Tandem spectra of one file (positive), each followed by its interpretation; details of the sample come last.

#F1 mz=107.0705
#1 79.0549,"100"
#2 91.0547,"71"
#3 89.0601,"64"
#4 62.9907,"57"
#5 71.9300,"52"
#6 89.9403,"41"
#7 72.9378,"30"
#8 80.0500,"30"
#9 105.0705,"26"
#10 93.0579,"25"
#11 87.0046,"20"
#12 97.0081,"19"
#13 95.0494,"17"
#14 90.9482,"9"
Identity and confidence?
Composition C4H11O3+; not identified further. Some main peaks are unassigned, so the spectrum may be mixed. tR 25 s.

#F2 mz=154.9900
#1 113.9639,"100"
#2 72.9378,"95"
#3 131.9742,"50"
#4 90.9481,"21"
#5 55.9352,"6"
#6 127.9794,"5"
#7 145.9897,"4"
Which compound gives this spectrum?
Likely inorganic or metal-containing ion. (p = 0.80). tR 27 s.

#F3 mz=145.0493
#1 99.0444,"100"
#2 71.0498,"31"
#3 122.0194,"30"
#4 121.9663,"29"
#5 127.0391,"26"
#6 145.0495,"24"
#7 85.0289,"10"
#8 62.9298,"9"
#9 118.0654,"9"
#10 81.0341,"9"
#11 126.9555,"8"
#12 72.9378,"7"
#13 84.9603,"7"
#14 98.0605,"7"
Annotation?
Composition C6H9O4+; not identified further. This scan alone may not settle the call. (p = 0.97). tR 27 s.
Peak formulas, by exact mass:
- m/z 145.0495 precursor
- m/z 127.0391 C6H7O3+ loss of H2O
- m/z 99.0444 C5H7O2+ loss of CH2O2
- m/z 85.0289 C4H5O2+ loss of C2H4O2
- m/z 81.0341 C5H5O+ loss of CH2O2 + H2O
- m/z 71.0498 C4H7O+ loss of C2H2O3

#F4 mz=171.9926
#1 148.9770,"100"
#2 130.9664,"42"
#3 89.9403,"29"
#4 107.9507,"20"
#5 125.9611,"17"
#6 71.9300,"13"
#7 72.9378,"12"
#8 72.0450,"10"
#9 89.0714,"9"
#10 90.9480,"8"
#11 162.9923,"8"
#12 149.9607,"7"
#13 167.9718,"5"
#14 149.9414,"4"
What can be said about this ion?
Likely inorganic or metal-containing ion. (p = 0.80). tR 31 s.

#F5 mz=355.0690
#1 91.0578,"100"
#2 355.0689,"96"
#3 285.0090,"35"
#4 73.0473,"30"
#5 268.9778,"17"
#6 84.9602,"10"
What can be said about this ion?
Likely siloxane background ion. (p = 0.95). tR 32 s.

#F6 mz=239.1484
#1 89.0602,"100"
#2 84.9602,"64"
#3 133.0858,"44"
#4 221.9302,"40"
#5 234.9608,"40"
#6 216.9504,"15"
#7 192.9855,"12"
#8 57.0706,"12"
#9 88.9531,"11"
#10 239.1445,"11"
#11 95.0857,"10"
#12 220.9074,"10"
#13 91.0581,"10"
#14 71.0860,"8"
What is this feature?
Tentatively pentaethylene glycol, OCCOCCOCCOCCOCCO or a related isomer (C10H22O6, [M+H]+). tR 32 s.

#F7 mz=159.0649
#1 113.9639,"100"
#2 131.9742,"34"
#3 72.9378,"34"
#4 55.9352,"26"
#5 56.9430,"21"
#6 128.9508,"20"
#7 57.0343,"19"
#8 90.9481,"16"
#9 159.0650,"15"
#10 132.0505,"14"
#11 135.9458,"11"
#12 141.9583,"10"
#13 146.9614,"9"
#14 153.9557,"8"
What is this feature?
Tentative composition C7H11O4+. May be an in-source fragment. Some main peaks are unassigned, so the spectrum may be mixed. tR 33 s.

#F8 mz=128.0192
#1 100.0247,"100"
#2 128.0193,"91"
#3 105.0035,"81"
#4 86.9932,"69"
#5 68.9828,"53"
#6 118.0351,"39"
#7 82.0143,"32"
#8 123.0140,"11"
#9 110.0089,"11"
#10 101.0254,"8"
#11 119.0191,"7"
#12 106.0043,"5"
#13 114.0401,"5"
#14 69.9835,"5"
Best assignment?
Likely magnesium adduct ion: MgC3H6NO3+. (p = 0.73). tR 33 s.

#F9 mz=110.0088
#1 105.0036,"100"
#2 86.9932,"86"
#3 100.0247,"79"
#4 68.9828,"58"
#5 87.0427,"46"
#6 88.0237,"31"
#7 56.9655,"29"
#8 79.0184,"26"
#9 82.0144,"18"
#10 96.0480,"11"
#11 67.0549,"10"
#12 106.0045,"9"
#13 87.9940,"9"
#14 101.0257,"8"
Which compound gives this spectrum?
Likely magnesium adduct ion: MgC3H4NO2+. (p = 0.97). tR 34 s.

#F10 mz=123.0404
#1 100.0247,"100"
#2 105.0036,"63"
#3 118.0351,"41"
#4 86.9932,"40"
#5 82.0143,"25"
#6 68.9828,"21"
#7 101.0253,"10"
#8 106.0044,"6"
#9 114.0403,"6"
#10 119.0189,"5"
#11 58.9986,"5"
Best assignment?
Likely magnesium adduct ion: MgC4H7N2O+. (p = 0.85). tR 35 s.

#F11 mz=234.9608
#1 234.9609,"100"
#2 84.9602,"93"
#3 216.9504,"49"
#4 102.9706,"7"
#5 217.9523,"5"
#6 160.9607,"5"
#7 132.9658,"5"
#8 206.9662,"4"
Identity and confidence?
Likely inorganic or metal-containing ion. (p = 0.80). tR 36 s.

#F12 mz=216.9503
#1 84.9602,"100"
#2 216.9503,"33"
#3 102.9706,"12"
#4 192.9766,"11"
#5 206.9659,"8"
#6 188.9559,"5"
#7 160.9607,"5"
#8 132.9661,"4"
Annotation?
Likely inorganic or metal-containing ion. (p = 0.80). tR 37 s.

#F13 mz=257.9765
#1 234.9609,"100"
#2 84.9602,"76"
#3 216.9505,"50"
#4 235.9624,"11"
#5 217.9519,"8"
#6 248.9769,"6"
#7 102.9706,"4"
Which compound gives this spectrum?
Likely inorganic or metal-containing ion. (p = 0.80). tR 37 s.

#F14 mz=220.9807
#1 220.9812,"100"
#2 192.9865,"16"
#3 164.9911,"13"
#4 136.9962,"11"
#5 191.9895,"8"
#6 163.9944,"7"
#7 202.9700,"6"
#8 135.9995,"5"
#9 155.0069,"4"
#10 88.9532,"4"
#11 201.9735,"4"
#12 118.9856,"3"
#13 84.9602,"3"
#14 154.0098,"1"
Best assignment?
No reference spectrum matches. Formula candidates: C7H10BrO3+ 0.29. Neutral losses: H2O to 202.9700, CO to 192.9865. tR 38 s.

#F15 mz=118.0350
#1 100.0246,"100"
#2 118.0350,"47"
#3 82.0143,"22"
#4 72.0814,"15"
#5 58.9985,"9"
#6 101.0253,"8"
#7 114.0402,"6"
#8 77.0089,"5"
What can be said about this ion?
Likely magnesium adduct ion: MgC2H8NO3+. (p = 0.90). tR 38 s.

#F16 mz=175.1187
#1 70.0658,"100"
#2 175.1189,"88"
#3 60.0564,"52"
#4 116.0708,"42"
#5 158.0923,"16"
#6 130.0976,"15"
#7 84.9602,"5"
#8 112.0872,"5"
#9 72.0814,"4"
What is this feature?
Tentatively Arginine, NC(N)=NCCCC(N)C(=O)O (C6H14N4O2, [M+H]+). Class: Carboxylic acids and derivatives. (p = 0.70). tR 38 s.
Chance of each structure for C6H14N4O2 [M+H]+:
- Arginine, NC(N)=NCCCC(N)C(=O)O, p=70%
- none of these, p=30%
Peak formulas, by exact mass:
- m/z 175.1189 precursor
- m/z 158.0923 C6H12N3O2+ loss of NH3
- m/z 130.0976 C5H12N3O+ loss of CH3NO
- m/z 116.0708 C5H10NO2+ loss of CH5N3
- m/z 112.0872 C5H10N3+ loss of CH5NO2
- m/z 72.0814 C4H10N+ loss of C2H5N3O2
- m/z 70.0658 C4H8N+ loss of C2H7N3O2

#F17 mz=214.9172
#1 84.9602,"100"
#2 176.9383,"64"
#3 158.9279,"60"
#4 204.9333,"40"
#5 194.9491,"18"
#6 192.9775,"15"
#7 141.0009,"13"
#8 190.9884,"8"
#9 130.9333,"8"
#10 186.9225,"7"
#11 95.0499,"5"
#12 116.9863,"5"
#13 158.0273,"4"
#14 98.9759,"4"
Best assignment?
Likely inorganic or metal-containing ion. (p = 0.80). tR 39 s.

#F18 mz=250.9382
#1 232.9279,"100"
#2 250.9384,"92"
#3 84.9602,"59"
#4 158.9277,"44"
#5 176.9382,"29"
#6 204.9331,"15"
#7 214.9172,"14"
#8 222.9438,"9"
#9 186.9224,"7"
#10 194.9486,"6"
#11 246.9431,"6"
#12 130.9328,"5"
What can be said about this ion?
Likely inorganic or metal-containing ion. (p = 0.80). tR 40 s.

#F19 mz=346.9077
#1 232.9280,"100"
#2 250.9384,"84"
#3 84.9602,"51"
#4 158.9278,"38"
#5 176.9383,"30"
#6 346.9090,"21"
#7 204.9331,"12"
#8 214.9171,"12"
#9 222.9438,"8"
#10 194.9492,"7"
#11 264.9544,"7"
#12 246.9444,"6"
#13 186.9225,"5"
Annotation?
Likely inorganic or metal-containing ion. (p = 0.80). tR 40 s.

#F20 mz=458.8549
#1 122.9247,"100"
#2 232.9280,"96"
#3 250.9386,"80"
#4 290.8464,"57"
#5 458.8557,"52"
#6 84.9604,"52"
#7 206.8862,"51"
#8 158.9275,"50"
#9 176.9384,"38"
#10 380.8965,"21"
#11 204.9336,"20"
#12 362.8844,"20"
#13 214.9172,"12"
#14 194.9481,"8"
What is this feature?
Likely inorganic or metal-containing ion. (p = 0.80). tR 40 s.

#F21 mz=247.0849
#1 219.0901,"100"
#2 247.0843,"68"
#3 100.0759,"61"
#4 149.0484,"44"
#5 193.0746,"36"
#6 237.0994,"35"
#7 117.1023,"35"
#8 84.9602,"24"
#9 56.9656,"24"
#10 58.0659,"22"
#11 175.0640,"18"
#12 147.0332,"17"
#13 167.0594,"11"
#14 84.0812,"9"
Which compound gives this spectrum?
Likely calcium adduct ion: CaC9H19O5+. This scan alone may not settle the call. (p = 0.94). tR 42 s.

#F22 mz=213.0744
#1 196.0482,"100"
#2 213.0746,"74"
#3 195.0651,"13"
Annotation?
Tentatively Arginine, NC(N)=NCCCC(N)C(=O)O (C6H14N4O2, [M+K]+). Class: Carboxylic acids and derivatives. This ion alone may not settle the call. (p = 0.64). tR 43 s.
Peak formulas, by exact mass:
- m/z 213.0746 precursor
- m/z 196.0482 C6H11KN3O2+ loss of NH3
- m/z 195.0651 C6H12KN4O+ loss of H2O

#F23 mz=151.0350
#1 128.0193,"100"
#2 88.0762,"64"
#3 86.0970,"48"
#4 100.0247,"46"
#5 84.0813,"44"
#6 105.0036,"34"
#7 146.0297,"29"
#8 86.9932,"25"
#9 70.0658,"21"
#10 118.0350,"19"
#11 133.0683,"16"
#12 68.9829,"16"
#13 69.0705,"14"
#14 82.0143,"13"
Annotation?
Likely magnesium adduct ion: MgC5H7N2O2+. This scan alone may not settle the call. (p = 0.77). tR 44 s.

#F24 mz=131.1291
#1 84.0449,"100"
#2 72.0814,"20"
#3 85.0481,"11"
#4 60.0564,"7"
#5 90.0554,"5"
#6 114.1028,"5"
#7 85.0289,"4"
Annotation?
Composition C5H15N4+; not identified further. Some main peaks are unassigned, so the spectrum may be mixed. tR 46 s.

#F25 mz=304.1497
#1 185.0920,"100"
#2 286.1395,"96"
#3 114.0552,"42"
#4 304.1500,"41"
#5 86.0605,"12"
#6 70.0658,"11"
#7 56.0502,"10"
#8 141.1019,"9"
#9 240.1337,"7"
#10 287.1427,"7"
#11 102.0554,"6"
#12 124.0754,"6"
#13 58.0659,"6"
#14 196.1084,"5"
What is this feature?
[M+H]+ of C12H21N3O6, probably Nicotianamine, NC(CCNC(CCN1CCC1C(=O)O)C(=O)O)C(=O)O. Class: Carboxylic acids and derivatives. (p = 0.75). tR 46 s.
Chance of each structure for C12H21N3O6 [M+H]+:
- Nicotianamine, NC(CCNC(CCN1CCC1C(=O)O)C(=O)O)C(=O)O, p=75%
- none of these, p=25%
Peak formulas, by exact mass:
- m/z 304.1500 precursor
- m/z 286.1395 C12H20N3O5+ loss of H2O
- m/z 240.1337 C11H18N3O3+ loss of CH2O2 + H2O
- m/z 196.1084 C9H14N3O2+ loss of C3H8O4
- m/z 185.0920 C8H13N2O3+ loss of C4H9NO3
- m/z 141.1019 C7H13N2O+ loss of C5H9NO5
- m/z 124.0754 C7H10NO+ loss of C5H12N2O5
- m/z 114.0552 C5H8NO2+ from *CN1CCC1C(=O)O
- m/z 102.0554 C4H8NO2+
- m/z 86.0605 C4H8NO+
- m/z 70.0658 C4H8N+
- m/z 58.0659 C3H8N+
- m/z 56.0502 C3H6N+

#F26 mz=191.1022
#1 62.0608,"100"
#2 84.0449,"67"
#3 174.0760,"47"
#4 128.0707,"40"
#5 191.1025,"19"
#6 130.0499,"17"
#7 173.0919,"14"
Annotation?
Tentatively n5-(2-hydroxyethyl)-l-glutamine, NC(CCC(=O)NCCO)C(=O)O (C7H14N2O4, [M+H]+). Class: Carboxylic acids and derivatives. (p = 0.65). tR 50 s.
Chance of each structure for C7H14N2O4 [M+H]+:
- n5-(2-hydroxyethyl)-l-glutamine, NC(CCC(=O)NCCO)C(=O)O, p=65%
- 2-amino-5-(2-aminoethoxy)-5-oxopentanoic acid, NCCOC(=O)CCC(N)C(=O)O, p=12%
- none of these, p=23%
Peak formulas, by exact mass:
- m/z 191.1025 precursor
- m/z 174.0760 C7H12NO4+ loss of NH3
- m/z 173.0919 C7H13N2O3+ loss of H2O
- m/z 130.0499 C5H8NO3+ loss of C2H7NO
- m/z 128.0707 C6H10NO2+ loss of CH5NO2
- m/z 84.0449 C4H6NO+ loss of C3H9NO3
- m/z 62.0608 C2H8NO+ loss of C5H7NO3

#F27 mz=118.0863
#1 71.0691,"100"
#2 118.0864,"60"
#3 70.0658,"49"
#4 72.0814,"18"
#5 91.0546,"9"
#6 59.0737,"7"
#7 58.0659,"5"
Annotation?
Composition C5H12NO2+; not identified further. tR 52 s.

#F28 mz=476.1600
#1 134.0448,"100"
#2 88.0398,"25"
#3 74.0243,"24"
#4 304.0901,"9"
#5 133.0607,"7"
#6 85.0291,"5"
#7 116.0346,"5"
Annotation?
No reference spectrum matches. Formula candidates: C29H22N3O4+ 0.47. By mass alone: 88.0398 C3H6NO2+, 74.0243 C2H4NO2+. tR 54 s.

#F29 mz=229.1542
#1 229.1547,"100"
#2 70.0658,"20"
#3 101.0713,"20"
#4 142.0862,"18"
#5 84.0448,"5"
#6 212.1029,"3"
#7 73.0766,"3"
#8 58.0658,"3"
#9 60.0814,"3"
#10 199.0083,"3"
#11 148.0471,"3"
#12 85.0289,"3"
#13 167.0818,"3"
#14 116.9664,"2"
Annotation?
Ion C11H21N2O3+, likely [M+H]+ of C11H20N2O3; structure open. (p = 0.80). tR 54 s.
Peak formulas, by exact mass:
- m/z 229.1547 precursor
- m/z 167.0818 C8H11N2O2+ loss of C3H10O
- m/z 142.0862 C7H12NO2+ loss of C4H9NO
- m/z 101.0713 C4H9N2O+ loss of C7H12O2
- m/z 85.0289 C4H5O2+ loss of C7H16N2O
- m/z 84.0448 C4H6NO+ loss of C7H15NO2
- m/z 73.0766 C3H9N2+ loss of C8H12O3
- m/z 70.0658 C4H8N+ loss of C7H13NO3
- m/z 60.0814 C3H10N+ loss of C8H11NO3
- m/z 58.0658 C3H8N+ loss of C8H13NO3

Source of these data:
Run type: pooled QC
Title: MetaboLights MTBLS1550 - GNPS Metabolomics analysis identifies metabolites associated with systemic acquired resistance in Arabidopsis
